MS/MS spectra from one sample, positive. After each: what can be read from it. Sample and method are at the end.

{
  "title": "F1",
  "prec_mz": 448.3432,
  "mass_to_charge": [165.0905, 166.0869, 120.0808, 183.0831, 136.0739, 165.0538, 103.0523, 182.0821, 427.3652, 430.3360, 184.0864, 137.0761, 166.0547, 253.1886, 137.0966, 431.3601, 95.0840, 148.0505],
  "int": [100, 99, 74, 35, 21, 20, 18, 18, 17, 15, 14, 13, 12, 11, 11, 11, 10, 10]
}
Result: Ion formula C27H46NO4+; adduct and structure open. Elutes at 339 s.

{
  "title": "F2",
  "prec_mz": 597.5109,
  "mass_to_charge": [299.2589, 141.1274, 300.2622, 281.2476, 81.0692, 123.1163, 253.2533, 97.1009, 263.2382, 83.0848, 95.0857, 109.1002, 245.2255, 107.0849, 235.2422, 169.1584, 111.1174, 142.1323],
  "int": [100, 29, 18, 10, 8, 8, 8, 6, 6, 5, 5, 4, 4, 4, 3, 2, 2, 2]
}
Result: Ion formula C36H69O6+; adduct and structure open. Elutes at 342 s.

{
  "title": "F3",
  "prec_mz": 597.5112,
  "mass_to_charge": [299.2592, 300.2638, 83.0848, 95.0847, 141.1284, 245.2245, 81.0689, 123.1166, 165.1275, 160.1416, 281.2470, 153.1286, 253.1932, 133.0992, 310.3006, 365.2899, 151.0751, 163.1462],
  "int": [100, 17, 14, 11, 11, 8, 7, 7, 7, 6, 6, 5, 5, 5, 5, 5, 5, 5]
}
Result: Tentative composition C36H69O6+. This scan alone may not settle the call. Elutes at 344 s.

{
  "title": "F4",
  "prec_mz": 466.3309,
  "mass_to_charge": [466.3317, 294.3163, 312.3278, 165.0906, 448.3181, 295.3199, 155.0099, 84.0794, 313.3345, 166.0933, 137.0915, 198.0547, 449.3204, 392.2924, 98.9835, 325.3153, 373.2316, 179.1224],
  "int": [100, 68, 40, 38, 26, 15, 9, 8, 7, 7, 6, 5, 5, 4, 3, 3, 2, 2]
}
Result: Mass differences fit H2O to 448.3181. By mass alone: 165.0906 C10H13O2+. Elutes at 339 s.

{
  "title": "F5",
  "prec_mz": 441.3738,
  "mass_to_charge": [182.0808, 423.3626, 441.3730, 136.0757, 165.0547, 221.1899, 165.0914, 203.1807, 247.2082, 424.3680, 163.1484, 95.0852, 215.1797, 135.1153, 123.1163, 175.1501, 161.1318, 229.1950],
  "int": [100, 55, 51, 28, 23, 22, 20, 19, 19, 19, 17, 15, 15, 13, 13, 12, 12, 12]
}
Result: Ion formula C30H49O2+; adduct and structure open. This scan alone may not settle the call. Elutes at 339 s.

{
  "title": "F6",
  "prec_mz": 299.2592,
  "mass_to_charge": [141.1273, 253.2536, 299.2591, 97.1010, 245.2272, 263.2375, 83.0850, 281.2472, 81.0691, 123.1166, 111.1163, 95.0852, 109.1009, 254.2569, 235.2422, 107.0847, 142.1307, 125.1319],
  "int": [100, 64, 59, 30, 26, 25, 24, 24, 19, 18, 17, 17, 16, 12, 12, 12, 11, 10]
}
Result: Mass differences fit H2O to 281.2472, 2 H2O to 263.2375, CH2O2 to 253.2536, 3 H2O to 245.2272. By mass alone: 141.1273 C9H17O+, 125.1319 C9H17+, 123.1166 C9H15+, 111.1163 C8H15+, 109.1009 C8H13+, 97.1010 C7H13+, 95.0852 C7H11+, 83.0850 C6H11+, 81.0691 C6H9+. Elutes at 343 s.

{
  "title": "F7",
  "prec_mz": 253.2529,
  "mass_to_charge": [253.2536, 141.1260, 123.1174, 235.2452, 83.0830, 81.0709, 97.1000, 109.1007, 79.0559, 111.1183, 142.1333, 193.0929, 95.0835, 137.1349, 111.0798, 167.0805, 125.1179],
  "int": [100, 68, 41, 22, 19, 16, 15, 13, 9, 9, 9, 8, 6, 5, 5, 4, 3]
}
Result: By mass alone: 111.0798 C7H11O+, 109.1007 C8H13+. Elutes at 344 s.

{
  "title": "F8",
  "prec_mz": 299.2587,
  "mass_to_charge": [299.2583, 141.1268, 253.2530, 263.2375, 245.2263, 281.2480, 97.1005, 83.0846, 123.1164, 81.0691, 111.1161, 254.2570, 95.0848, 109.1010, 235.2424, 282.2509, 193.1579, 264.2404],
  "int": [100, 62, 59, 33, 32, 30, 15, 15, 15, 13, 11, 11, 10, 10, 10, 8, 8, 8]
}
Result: Ion C18H35O3+, likely [M+H]+ of C18H34O3; structure open. Elutes at 340 s.
Annotated peaks: m/z 81.0691 C6H9+; m/z 83.0846 C6H11+; m/z 95.0848 C7H11+; m/z 97.1005 C7H13+; m/z 109.1010 C8H13+; m/z 111.1161 C8H15+; m/z 123.1164 C9H15+; m/z 141.1268 C9H17O+; m/z 245.2263 C18H29+ (3 H2O lost); m/z 299.2583 C18H35O3+ precursor
Candidates for C18H34O3 [M+H]+, with the chance of each: 10-Oxooctadecanoic acid, CCCCCCCCC(=O)CCCCCCCCC(=O)O 0.26; FA 18:1+1O, CCCCCCCCC1OC1CCCCCCCC(=O)O 0.05; not listed 0.69

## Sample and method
Organism: Homo sapiens
Instrument: maXis
This injection: extract: methanol-water (1:1); method: reverse phase C18, ESI positive, maXis II; clinical group: healthy; material: feces
Project: twin study
Keywords: fecal, NAFLD, twins
